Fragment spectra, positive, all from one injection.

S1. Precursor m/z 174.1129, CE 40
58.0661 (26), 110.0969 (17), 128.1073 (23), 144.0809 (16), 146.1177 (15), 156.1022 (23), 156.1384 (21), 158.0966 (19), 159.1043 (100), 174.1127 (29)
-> Likely formula C8H15NO3 ([M+H]+, ion C8H16NO3+). The spectrum may be mixed. RT = 13.3 min

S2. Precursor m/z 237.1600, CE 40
70.0660 (16, C4H8N+), 94.0658 (18, C6H8N+), 111.0557 (25, C5H7N2O+), 123.0921 (26, C7H11N2+), 135.0918 (12), 177.1026 (13, C10H13N2O+ loss of C3H8O), 177.1387 (20, C11H17N2+ loss of C2H4O2), 179.1178 (13), 195.1129 (67), 237.1606 (100, C13H21N2O2+ precursor)
-> The ion is C13H21N2O2+. Another ion of the same compound would help confirm this. The spectrum may be mixed. RT = 13.3 min

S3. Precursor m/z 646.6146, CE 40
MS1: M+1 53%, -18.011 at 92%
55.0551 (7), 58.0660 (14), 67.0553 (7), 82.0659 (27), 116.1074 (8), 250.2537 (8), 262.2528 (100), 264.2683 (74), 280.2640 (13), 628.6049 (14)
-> The ion is C42H80NO3+. RT = 13.4 min

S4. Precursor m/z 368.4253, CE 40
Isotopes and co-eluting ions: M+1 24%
57.0709 (4, C4H9+), 58.0662 (2, C3H8N+), 60.0818 (18, C3H10N+), 71.0499 (1), 71.0862 (1, C5H11+), 85.1018 (1), 116.1073 (1), 118.0867 (1), 368.4252 (100, C25H54N+ precursor)
-> Likely docosyl(trimethyl)azanium, CCCCCCCCCCCCCCCCCCCCCC[N+](C)(C)C or a close isomer (C25H54N, [M]+). Class: Organonitrogen compounds. RT = 14.2 min.
Possible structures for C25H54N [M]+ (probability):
docosyl(trimethyl)azanium, CCCCCCCCCCCCCCCCCCCCCC[N+](C)(C)C (0.78)
something else (0.22)

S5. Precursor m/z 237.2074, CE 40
70.0660 (30, C4H8N+), 94.0658 (27, C6H8N+), 111.0558 (42), 123.0921 (42, C7H11N2+), 135.0918 (17), 177.1025 (18), 177.1388 (34, C11H17N2+ loss of C2H8N2), 179.1178 (20), 180.0893 (17), 195.1129 (100)
-> Tentative composition C13H25N4+. Another ion of the same compound would help confirm this. The spectrum may be mixed. RT = 14.2 min

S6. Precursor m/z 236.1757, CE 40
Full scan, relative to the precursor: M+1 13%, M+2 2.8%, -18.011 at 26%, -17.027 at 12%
97.0766 (14, C5H9N2+), 98.0845 (5), 108.0812 (4, C7H10N+), 110.0969 (9, C7H12N+), 122.0968 (12), 140.1071 (10, C8H14NO+ loss of C5H8N2), 179.1179 (4), 192.1383 (7), 219.1488 (4), 236.1758 (100, C13H22N3O+ precursor)
-> Tentative composition C13H22N3O+. Another ion of the same compound would help confirm this. RT = 14.6 min

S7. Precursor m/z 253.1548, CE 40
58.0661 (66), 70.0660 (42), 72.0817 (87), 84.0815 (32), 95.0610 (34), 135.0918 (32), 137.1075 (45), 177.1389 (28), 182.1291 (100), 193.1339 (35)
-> Losses from the precursor: C2H4O2 to 193.1339. Fragments with one fitting formula: 137.1075 C8H13N2+, 95.0610 C5H7N2+, 84.0815 C5H10N+, 72.0817 C4H10N+, 70.0660 C4H8N+. Commonly read as 84.0815 (lysine or pipecolate immonium), 70.0660 (proline immonium), though other structures fit. No confident formula. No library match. The spectrum may be mixed. RT = 14.9 min

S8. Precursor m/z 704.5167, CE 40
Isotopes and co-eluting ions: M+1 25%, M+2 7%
57.0709 (18, C4H9+), 58.0661 (6), 71.0864 (20, C5H11+), 85.1020 (22, C6H13+), 87.0448 (14, C4H7O2+), 89.0604 (100, C4H9O2+), 117.0915 (6, C6H13O2+), 133.0863 (64, C6H13O3+), 177.1122 (23, C8H17O4+), 221.1395 (7, C10H21O5+)
-> Tentatively CCCCCCCCCCOCCOCCOCCOCCOCCOCCOCCOCCOCCOCCOCCOCCO or a related isomer (C34H70O13, [M+NH4]+). Class: Organooxygen compounds. RT = 15.2 min.
Possible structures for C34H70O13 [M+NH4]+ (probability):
CCCCCCCCCCOCCOCCOCCOCCOCCOCCOCCOCCOCCOCCOCCOCCO (0.35)
something else (0.65)

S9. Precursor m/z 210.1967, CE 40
56.0505 (23, C3H6N+), 58.0661 (56, C3H8N+), 70.0660 (11, C4H8N+), 84.0815 (40, C5H10N+), 96.0814 (40, C6H10N+), 98.0971 (24, C6H12N+), 138.1259 (40), 150.0892 (21), 153.1363 (100), 167.1513 (10)
-> The ion is C12H24N3+. The spectrum may be mixed. RT = 15.9 min

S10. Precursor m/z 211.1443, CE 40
58.0661 (72, C3H8N+), 70.0660 (82, C4H8N+), 111.0810 (46, C7H11O+), 124.1124 (48, C8H14N+ loss of C3H5NO2), 125.0965 (93, C8H13O+ loss of C3H6N2O), 150.1279 (50, C10H16N+ loss of CH3NO2), 168.1385 (100, C10H18NO+ loss of HNCO), 193.1702 (57), 194.1540 (45), 211.1441 (87, C11H19N2O2+ precursor)
-> Likely formula C11H18N2O2 ([M+H]+, ion C11H19N2O2+). The spectrum may be mixed. RT = 16.3 min

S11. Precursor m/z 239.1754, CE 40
56.0505 (13, C3H6N+), 58.0661 (100, C3H8N+), 70.0660 (23, C4H8N+), 84.0815 (43, C5H10N+), 85.0768 (26, C4H9N2+), 98.0971 (20, C6H12N+), 125.0965 (29, C8H13O+), 139.1122 (14, C9H15O+), 179.1179 (18), 182.1535 (54)
-> Tentative composition C13H23N2O2+. Another ion of the same compound would help confirm this. The spectrum may be mixed. RT = 16.4 min

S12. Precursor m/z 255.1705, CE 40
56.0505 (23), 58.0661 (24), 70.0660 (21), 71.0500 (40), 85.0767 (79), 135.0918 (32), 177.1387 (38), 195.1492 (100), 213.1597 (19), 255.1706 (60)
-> Losses from the precursor: C2H4O2 to 195.1492. Fragments with one fitting formula: 85.0767 C4H9N2+, 71.0500 C4H7O+, 70.0660 C4H8N+. Commonly read as 70.0660 (proline immonium), though other structures fit. No confident formula. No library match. The spectrum may be mixed. RT = 16.5 min

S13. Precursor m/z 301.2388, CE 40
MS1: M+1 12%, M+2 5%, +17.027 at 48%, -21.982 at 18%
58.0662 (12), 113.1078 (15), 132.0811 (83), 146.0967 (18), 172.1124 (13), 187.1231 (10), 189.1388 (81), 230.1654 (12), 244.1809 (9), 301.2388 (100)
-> Fragments with one fitting formula: 172.1124 C12H14N+, 146.0967 C10H12N+, 132.0811 C9H10N+, 113.1078 C6H13N2+. No confident formula. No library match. RT = 17.1 min

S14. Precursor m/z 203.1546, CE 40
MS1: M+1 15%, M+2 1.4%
93.0579 (2), 108.0812 (8, C7H10N+ loss of C6H9N), 120.0810 (2), 131.0731 (4), 136.1123 (3, C9H14N+ loss of C4H5N), 146.0965 (39, C10H12N+ loss of C3H7N), 171.1043 (5, C12H13N+•), 173.1073 (2, C11H13N2+ loss of C2H6), 186.1277 (41), 203.1543 (100, C13H19N2+ precursor)
-> The ion is C13H19N2+. RT = 18.3 min

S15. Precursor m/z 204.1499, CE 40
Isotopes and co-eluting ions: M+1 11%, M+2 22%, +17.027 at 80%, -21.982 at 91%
120.0812 (49), 121.0892 (13, C8H11N+•), 146.0966 (8, C10H12N+ loss of C2H6N2), 147.0918 (28, C9H11N2+ loss of C3H7N), 147.1005 (15), 148.0995 (11, C9H12N2+•), 161.1070 (8), 175.1230 (13, C11H15N2+ loss of CH3N), 187.1321 (28), 204.1499 (100, C12H18N3+ precursor)
-> Tentative composition C12H18N3+. RT = 19.1 min

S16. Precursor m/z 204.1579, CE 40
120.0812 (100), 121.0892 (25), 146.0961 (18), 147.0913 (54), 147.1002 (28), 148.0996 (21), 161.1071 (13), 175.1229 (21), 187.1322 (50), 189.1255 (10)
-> The ion is C13H19N2+. What was isolated is the M+1 isotope of that ion. The spectrum may be mixed. RT = 19.1 min

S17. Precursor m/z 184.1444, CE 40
58.0661 (35, C3H8N+), 84.0815 (57, C5H10N+), 85.0655 (42, C5H9O+ loss of C4H9N3), 100.0763 (19, C5H10NO+ loss of C4H8N2), 108.0813 (27, C7H10N+ loss of C2H8N2O), 124.1124 (15, C8H14N+ loss of CH4N2O), 126.0916 (100, C7H12NO+ loss of C2H6N2), 137.0963 (20), 142.1228 (14, C8H16NO+ loss of CH2N2), 166.1228 (76)
-> Tentative composition C9H18N3O+. Another ion of the same compound would help confirm this. The spectrum may be mixed. RT = 19.4 min

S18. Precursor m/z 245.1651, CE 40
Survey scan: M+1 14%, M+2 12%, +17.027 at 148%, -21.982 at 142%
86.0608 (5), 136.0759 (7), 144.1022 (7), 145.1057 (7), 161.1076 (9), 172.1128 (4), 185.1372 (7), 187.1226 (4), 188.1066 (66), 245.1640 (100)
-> Fragments with one fitting formula: 172.1128 C12H14N+, 161.1076 C10H13N2+, 86.0608 C4H8NO+. No confident formula. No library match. RT = 19.4 min

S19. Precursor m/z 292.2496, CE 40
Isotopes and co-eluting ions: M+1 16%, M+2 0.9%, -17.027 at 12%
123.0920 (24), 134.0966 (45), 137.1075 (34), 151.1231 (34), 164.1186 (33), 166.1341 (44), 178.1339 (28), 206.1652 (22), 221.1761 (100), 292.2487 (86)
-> Fragments with one fitting formula: 164.1186 C9H14N3+, 137.1075 C8H13N2+, 123.0920 C7H11N2+. No confident formula. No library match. RT = 19.8 min

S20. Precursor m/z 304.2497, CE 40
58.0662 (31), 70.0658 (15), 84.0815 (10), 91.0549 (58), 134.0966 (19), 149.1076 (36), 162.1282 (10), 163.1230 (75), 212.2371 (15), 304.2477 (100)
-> Fragments with one fitting formula: 149.1076 C9H13N2+, 91.0549 C7H7+, 84.0815 C5H10N+, 70.0658 C4H8N+. Commonly read as 91.0549 (benzyl or tropylium), 70.0658 (proline immonium), though other structures fit. No confident formula. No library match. The spectrum may be mixed. RT = 19.9 min

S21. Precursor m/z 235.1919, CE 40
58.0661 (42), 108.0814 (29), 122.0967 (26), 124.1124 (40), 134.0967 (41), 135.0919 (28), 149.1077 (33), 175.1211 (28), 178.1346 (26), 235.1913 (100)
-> Fragments with one fitting formula: 149.1077 C9H13N2+, 124.1124 C8H14N+, 108.0814 C7H10N+. No confident formula. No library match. The spectrum may be mixed. RT = 19.9 min

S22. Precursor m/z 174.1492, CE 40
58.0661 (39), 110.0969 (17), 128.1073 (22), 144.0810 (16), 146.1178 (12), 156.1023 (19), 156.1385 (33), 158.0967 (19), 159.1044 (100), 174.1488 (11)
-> Likely formula C9H19NO2 ([M+H]+, ion C9H20NO2+). The spectrum may be mixed. RT = 19.9 min

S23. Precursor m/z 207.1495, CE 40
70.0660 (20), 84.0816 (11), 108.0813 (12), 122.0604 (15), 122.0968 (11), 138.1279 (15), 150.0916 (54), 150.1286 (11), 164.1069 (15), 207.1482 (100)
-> Fragments with one fitting formula: 150.1286 C10H16N+, 138.1279 C9H16N+, 122.0604 C7H8NO+, 108.0813 C7H10N+, 84.0816 C5H10N+, 70.0660 C4H8N+. Commonly read as 84.0816 (lysine or pipecolate immonium), 70.0660 (proline immonium), though other structures fit. No confident formula. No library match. The spectrum may be mixed. RT = 20.0 min

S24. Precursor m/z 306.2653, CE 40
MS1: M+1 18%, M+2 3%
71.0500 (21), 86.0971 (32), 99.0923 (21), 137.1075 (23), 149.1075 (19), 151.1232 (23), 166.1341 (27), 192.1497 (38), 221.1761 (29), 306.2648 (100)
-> Fragments with one fitting formula: 137.1075 C8H13N2+, 99.0923 C5H11N2+, 86.0971 C5H12N+, 71.0500 C4H7O+. Commonly read as 86.0971 (leucine or isoleucine immonium), though other structures fit. No confident formula. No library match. RT = 20.0 min

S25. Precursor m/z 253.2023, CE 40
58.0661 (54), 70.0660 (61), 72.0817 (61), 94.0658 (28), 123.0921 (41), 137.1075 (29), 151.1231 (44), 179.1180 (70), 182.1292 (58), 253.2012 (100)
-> Fragments with one fitting formula: 137.1075 C8H13N2+, 123.0921 C7H11N2+, 94.0658 C6H8N+, 72.0817 C4H10N+, 70.0660 C4H8N+. Commonly read as 70.0660 (proline immonium), though other structures fit. No confident formula. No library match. The spectrum may be mixed. RT = 20.0 min

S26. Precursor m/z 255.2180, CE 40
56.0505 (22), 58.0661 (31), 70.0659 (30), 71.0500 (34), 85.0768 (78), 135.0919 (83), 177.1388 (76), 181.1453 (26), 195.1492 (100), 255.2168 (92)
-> Fragments with one fitting formula: 85.0768 C4H9N2+, 70.0659 C4H8N+. Commonly read as 70.0659 (proline immonium), though other structures fit. No confident formula. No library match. The spectrum may be mixed. RT = 20.0 min

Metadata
Organism or sample type: Mus musculus
MS platform: Thermo Q Exactive Plus Orbitrap
This injection: genotype: cardiomyocyte-specific Fgf21 knockout (aMHC-Cre); method: positive ion mode, reversed phase C18; treatment: transverse aortic constriction; time: 8 weeks post-surgery; material: heart; sample source: Heart
Project: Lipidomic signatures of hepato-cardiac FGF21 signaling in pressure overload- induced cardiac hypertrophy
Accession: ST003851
